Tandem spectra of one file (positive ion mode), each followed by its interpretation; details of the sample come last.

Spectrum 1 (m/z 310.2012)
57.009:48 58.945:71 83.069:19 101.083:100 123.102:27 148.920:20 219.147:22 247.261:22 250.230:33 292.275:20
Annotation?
The ion is C17H28NO4+. Some main peaks are unassigned, so the spectrum may be mixed. tR 14.0 min.

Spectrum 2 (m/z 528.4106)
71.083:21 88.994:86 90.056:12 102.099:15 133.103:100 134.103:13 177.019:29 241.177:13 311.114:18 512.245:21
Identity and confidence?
The ion is C26H58NO9+. This scan alone may not settle the call. Some main peaks are unassigned, so the spectrum may be mixed. tR 14.0 min.

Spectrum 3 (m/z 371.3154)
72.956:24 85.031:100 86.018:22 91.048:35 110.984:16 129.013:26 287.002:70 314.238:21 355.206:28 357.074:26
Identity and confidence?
Ion formula probably C22H43O4+. This scan alone may not settle the call. Some main peaks are unassigned, so the spectrum may be mixed. tR 14.0 min.

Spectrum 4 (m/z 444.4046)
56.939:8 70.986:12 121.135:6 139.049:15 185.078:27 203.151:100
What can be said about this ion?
Ion formula probably C26H54NO4+. tR 14.0 min.
Structure candidates for C26H50O4 [M+NH4]+, most likely first: 4-docosoxy-4-oxobutanoic acid, CCCCCCCCCCCCCCCCCCCCCCOC(=O)CCC(=O)O: 0.17 | not listed: 0.83

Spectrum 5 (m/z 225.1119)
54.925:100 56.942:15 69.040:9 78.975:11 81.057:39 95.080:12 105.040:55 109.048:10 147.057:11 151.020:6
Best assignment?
The ion is C12H17O4+. This scan alone may not settle the call. Some main peaks are unassigned, so the spectrum may be mixed. tR 14.1 min.

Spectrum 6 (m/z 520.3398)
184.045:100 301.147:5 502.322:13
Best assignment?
Ion formula probably C26H51NO7P+. tR 14.0 min.

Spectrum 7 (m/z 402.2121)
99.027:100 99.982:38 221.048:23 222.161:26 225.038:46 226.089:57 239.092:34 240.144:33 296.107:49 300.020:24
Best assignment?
Reads as siloxane background ion. This scan alone may not settle the call. tR 14.0 min.

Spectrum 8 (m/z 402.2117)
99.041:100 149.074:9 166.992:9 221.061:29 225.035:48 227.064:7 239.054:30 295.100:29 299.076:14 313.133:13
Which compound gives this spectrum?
Reads as siloxane background ion. This scan alone may not settle the call. tR 14.0 min.

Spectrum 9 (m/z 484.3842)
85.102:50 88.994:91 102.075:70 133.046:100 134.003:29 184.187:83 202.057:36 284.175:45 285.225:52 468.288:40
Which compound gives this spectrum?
The ion is C24H54NO8+. This scan alone may not settle the call. Some main peaks are unassigned, so the spectrum may be mixed. tR 14.1 min.

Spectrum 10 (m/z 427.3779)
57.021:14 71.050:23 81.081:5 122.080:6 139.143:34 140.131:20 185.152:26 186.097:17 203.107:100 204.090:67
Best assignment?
Ion formula probably C26H51O4+. Some main peaks are unassigned, so the spectrum may be mixed. tR 14.0 min.

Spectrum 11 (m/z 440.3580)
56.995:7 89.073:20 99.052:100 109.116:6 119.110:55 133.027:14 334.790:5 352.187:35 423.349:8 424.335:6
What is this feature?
The ion is C22H50NO7+. This scan alone may not settle the call. tR 14.0 min.

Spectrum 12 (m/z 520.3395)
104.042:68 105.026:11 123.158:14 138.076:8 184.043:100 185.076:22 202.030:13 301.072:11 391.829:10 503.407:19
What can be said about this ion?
Ion formula probably C26H51NO7P+. This scan alone may not settle the call. Some main peaks are unassigned, so the spectrum may be mixed. tR 14.0 min.

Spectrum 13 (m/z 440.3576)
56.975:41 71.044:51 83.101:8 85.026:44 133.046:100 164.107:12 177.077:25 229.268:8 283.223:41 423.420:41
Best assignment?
Ion formula probably C22H50NO7+. This scan alone may not settle the call. Some main peaks are unassigned, so the spectrum may be mixed. tR 14.0 min.

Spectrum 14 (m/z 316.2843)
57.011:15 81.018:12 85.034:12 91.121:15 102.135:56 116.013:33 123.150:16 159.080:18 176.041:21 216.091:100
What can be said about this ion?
Ion formula probably C18H38NO3+. This scan alone may not settle the call. Some main peaks are unassigned, so the spectrum may be mixed. tR 14.0 min.

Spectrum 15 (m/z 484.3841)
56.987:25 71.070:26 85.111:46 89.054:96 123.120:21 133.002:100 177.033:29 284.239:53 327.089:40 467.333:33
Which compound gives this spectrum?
The ion is C24H54NO8+. This scan alone may not settle the call. Some main peaks are unassigned, so the spectrum may be mixed. tR 14.0 min.

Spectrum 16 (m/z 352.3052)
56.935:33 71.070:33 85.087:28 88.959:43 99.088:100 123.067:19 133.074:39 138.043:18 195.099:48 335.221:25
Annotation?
Ion formula probably C18H42NO5+. This scan alone may not settle the call. tR 14.0 min.

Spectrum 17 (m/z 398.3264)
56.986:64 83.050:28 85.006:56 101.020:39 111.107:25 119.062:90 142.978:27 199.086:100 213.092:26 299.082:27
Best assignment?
The ion is C23H44NO4+. This scan alone may not settle the call. Some main peaks are unassigned, so the spectrum may be mixed. tR 14.0 min.

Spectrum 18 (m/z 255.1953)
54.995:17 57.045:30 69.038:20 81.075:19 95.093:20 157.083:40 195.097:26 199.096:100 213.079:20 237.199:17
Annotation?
No formula scored well. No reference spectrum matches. tR 14.0 min.

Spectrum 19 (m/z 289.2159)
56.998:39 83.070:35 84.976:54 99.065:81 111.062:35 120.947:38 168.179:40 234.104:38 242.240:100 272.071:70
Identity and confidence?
Ion formula probably C19H29O2+. This scan alone may not settle the call. Some main peaks are unassigned, so the spectrum may be mixed. tR 14.0 min.

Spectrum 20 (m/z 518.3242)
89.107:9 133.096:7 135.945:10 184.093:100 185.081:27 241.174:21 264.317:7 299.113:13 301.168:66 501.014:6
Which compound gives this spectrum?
Ion formula probably C26H49NO7P+. This scan alone may not settle the call. tR 14.0 min.

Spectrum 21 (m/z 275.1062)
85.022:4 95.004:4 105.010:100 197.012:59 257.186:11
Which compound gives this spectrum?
The ion is C19H15O2+. This scan alone may not settle the call. Some main peaks are unassigned, so the spectrum may be mixed. tR 14.0 min.

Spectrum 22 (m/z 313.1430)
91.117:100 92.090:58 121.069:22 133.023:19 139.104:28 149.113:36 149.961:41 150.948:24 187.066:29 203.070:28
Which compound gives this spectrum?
Ion formula probably C19H21O4+. This scan alone may not settle the call. Some main peaks are unassigned, so the spectrum may be mixed. tR 14.0 min.

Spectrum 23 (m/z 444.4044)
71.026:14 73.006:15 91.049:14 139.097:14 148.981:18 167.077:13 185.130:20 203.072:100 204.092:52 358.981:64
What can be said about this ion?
Ion formula probably C26H54NO4+. Some main peaks are unassigned, so the spectrum may be mixed. tR 14.0 min.

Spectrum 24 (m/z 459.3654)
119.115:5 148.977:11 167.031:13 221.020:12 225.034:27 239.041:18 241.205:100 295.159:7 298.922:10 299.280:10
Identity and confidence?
Reads as siloxane background ion. This scan alone may not settle the call. tR 14.0 min.

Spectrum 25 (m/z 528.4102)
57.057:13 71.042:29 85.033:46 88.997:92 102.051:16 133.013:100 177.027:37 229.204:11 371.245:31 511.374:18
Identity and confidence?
The ion is C26H58NO9+. This scan alone may not settle the call. tR 14.0 min.

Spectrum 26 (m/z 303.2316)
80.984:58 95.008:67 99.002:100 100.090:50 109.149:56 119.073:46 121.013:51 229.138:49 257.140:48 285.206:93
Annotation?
Ion formula probably C20H31O2+. This scan alone may not settle the call. tR 14.1 min.

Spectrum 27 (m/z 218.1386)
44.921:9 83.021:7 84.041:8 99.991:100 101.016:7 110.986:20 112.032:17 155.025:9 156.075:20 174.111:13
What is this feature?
Ion formula probably C10H20NO4+. Some main peaks are unassigned, so the spectrum may be mixed. tR 14.0 min.

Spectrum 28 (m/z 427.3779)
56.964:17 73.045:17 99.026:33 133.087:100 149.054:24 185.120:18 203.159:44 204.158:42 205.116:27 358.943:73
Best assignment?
The ion is C26H51O4+. This scan alone may not settle the call. Some main peaks are unassigned, so the spectrum may be mixed. tR 14.1 min.

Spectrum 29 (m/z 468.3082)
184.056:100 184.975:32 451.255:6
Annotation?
The ion is C22H47NO7P+. This scan alone may not settle the call. tR 14.1 min.

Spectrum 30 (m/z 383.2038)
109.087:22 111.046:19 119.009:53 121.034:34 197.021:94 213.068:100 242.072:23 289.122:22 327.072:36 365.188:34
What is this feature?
The ion is C18H32NaO7+. This scan alone may not settle the call. tR 14.0 min.

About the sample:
Organism: Homo sapiens
Instrument: Orbitrap Eclipse
Method: MS/MS in quadrupole linear ion trap
Material: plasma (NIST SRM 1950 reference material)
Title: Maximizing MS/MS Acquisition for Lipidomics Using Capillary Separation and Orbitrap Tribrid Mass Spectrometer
